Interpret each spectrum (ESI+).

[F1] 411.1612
	(109.0282,21) = C6H5O2+
	(121.0281,3)
	(137.0230,8) = C7H5O3+
	(139.0387,5) = C7H7O3+
	(151.0723,79) = C7H12NaO2+
	(163.0722,5) = C8H12NaO2+
	(165.0879,91) = C8H14NaO2+
	(166.0924,4)
	(167.0335,9) = C8H7O4+
	(169.0491,3)
	(195.0985,64) = C9H16NaO3+
	(196.1020,3)
	(215.1038,3)
	(225.0880,3)
	(243.0985,8) = C13H16NaO3+ loss of C5H12O6
	(259.0931,5) = C13H16NaO4+ loss of C5H12O5
	(287.0881,21)
	(289.1035,5) = C14H18NaO5+ loss of C4H10O4
	(317.0983,100)
	(318.1010,12)
	(319.1143,6) = C15H20NaO6+ loss of C3H8O3
	(331.1139,7)
	(349.1244,25) = C16H22NaO7+ loss of C2H6O2
	(361.1245,5)
	(363.1396,4) = C17H24NaO7+ loss of CH4O2
	(379.1351,10) = C17H24NaO8+ loss of CH4O
	(393.1528,5)
	(393.2245,3)
Annotation: Best ion formula, uncertain: C18H28NaO9+. This ion alone may not settle the call. Estimated probability 0.52. tR 245 s.

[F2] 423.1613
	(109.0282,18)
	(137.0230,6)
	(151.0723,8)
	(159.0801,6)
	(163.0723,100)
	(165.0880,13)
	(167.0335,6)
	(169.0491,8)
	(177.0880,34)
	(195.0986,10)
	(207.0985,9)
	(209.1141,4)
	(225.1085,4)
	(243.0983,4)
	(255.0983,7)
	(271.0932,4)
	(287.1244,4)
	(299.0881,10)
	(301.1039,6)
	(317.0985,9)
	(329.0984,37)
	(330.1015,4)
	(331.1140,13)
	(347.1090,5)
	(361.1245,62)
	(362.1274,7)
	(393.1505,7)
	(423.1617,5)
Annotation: Fragments with one fitting formula: 169.0491 C8H9O4+, 109.0282 C6H5O2+. Formula candidates: C19H28NaO9+ 0.40. tR 246 s.

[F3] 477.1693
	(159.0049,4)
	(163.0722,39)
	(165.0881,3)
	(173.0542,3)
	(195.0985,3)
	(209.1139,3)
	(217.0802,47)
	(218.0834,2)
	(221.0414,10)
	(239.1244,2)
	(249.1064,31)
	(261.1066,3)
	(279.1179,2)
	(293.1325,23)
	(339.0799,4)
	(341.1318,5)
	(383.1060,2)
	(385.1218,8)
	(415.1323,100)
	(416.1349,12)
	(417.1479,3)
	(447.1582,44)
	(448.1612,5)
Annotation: Mass differences fit CH2O to 447.1582. tR 246 s.

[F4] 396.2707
	(81.0697,1) = C6H9+
	(93.0697,1) = C7H9+
	(95.0488,1) = C6H7O+
	(95.0854,1) = C7H11+
	(107.0853,1) = C8H11+
	(121.1010,1) = C9H13+
	(123.0800,1) = C8H11O+
	(151.0729,1) = C7H12NaO2+
	(163.0728,1) = C8H12NaO2+
	(165.0879,1) = C8H14NaO2+
	(177.0883,1) = C9H14NaO2+
	(179.0701,1) = C10H11O3+
	(181.0843,1)
	(197.0804,2) = C10H13O4+ loss of C10H26NNaO
	(201.1117,2) = C10H17O4+ loss of C10H22NNaO
	(238.1411,1) = C11H21NNaO3+ loss of C9H18O2
	(296.1829,1) = C14H27NNaO4+ loss of C6H12O
	(317.0985,1)
	(333.2394,4) = C19H34NaO3+ loss of CH5NO2
	(334.2434,1)
	(351.2509,1) = C19H36NaO4+ loss of CH3NO
	(377.2305,2)
	(378.2232,1)
	(396.2726,100) = C20H39NNaO5+ precursor
Annotation: Likely formula C20H39NO5 ([M+Na]+, ion C20H39NNaO5+). This ion alone may not settle the call. Estimated probability 0.82. tR 247 s.

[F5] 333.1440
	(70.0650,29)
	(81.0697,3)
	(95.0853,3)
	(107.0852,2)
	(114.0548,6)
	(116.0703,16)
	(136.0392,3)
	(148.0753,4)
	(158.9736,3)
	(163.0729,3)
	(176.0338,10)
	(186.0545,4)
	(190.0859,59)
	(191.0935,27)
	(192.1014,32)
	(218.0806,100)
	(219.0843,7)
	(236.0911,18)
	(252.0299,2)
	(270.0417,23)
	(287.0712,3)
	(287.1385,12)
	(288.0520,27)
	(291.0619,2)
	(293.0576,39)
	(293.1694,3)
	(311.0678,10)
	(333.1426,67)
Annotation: Likely calcium adduct ion: CaC11H25N4O5+. Estimated probability 0.56. tR 247 s.

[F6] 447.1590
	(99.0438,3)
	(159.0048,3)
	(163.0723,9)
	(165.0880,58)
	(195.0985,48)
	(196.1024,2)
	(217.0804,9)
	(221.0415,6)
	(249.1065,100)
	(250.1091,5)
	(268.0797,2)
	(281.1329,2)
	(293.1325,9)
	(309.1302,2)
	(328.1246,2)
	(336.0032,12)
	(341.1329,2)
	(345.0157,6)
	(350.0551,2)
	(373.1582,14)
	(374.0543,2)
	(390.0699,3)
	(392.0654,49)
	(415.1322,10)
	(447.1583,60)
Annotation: Mass differences fit CH4O to 415.1322, C2H2O3 to 373.1582. tR 246 s.

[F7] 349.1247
	(109.0282,28) = C6H5O2+
	(125.0594,5) = C7H9O2+
	(126.0546,4)
	(126.0910,5)
	(137.0230,9) = C7H5O3+
	(139.0386,5) = C7H7O3+
	(151.0723,96) = C7H12NaO2+ loss of C9H10O5
	(163.0722,5) = C8H12NaO2+ loss of C8H10O5
	(165.0879,100) = C8H14NaO2+ loss of C8H8O5
	(167.0336,6) = C8H7O4+ loss of C8H15NaO3
	(169.0491,10) = C8H9O4+ loss of C8H13NaO3
	(183.0987,4)
	(195.0985,28) = C9H16NaO3+ loss of C7H6O4
	(215.1034,5) = C12H16NaO2+ loss of C4H6O5
	(218.1168,5)
	(225.0882,4) = C13H14NaO2+ loss of C3H8O5
	(243.0984,10) = C13H16NaO3+ loss of C3H6O4
	(258.0755,7)
	(259.0932,5) = C13H16NaO4+ loss of C3H6O3
	(275.1260,5)
	(276.0859,7)
	(287.0879,13) = C14H16NaO5+ loss of C2H6O2
	(289.1033,5) = C14H18NaO5+ loss of C2H4O2
	(317.0983,19) = C15H18NaO6+ loss of CH4O
	(318.0995,4)
	(319.1139,11) = C15H20NaO6+ loss of CH2O
	(330.1351,5)
	(349.1274,25) = C16H22NaO7+ precursor
Annotation: Best ion formula, uncertain: C16H22NaO7+. This ion alone may not settle the call. Estimated probability 0.68. tR 245 s.

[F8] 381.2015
	(69.0699,4) = C5H9+
	(74.0235,1)
	(86.0962,15) = C5H12N+
	(95.0854,1)
	(97.0646,2)
	(108.0441,3) = C6H6NO+
	(110.0599,1)
	(130.0860,2)
	(132.1017,10) = C6H14NO2+
	(136.0391,24) = C7H6NO2+
	(140.1068,5) = C8H14NO+
	(148.0392,1)
	(154.0495,11) = C7H8NO3+
	(179.0698,2) = C10H11O3+
	(182.1534,2) = C11H20NO+ loss of C8H9NO5
	(197.0804,1)
	(228.1585,1)
	(250.1075,1)
	(279.1335,2) = C14H19N2O4+ loss of C5H10O2
	(317.1852,3) = C18H25N2O3+ loss of CH2O2 + H2O
	(335.1956,19) = C18H27N2O4+ loss of CH2O2
	(336.1986,2)
	(363.1903,44) = C19H27N2O5+ loss of H2O
	(364.1935,5)
	(381.2010,100) = C19H29N2O6+ precursor
Annotation: Best ion formula, uncertain: C19H29N2O6+. This scan alone may not settle the call. Estimated probability 0.71. tR 247 s.

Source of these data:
Organism: Alternaria
Mass spectrometer: Q Exactive
Sample metadata: material: fungal culture extract; extract: ethyl acetate; method: C18 reverse phase, positive ESI, Q Exactive; time: 3 weeks
Project: Chemical and Genetic Fungal Diversity
Repository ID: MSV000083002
